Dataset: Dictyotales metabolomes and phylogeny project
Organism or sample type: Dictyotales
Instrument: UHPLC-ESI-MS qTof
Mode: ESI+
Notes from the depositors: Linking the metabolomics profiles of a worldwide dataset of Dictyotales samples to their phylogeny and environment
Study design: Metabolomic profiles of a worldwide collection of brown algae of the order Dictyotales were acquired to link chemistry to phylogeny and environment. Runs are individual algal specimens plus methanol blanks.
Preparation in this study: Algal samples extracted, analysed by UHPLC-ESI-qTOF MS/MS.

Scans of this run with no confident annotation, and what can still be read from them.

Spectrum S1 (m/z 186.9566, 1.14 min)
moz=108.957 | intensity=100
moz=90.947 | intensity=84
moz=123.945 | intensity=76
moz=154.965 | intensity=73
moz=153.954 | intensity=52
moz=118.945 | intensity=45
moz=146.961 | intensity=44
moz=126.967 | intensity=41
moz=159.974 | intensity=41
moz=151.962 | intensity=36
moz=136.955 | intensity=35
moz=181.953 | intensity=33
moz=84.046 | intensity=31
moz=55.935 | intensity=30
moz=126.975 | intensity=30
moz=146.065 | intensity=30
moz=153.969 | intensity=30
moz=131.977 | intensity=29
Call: Likely inorganic or metal-containing ion.

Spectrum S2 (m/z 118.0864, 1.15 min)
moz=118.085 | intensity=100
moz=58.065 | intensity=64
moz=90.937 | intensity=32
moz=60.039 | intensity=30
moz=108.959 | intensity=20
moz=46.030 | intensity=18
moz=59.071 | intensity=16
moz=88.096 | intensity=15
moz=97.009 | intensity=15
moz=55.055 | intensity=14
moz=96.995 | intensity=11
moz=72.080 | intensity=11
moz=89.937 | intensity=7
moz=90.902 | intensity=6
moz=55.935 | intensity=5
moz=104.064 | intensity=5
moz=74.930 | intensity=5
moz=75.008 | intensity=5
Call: The ion is C5H12NO2+.

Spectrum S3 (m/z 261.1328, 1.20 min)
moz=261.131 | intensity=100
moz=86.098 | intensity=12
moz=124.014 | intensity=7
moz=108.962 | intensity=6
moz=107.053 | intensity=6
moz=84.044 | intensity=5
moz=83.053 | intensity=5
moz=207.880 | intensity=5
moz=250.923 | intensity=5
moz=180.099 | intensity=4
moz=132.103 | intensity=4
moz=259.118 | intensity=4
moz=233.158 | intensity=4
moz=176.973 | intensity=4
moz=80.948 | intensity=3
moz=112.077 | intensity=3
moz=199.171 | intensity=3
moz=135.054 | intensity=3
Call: By mass alone: 132.103 C6H14NO2+, 84.044 C4H6NO+. Possible markers: 84.044 (glutamate or glutamine fragment). No confident formula. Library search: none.
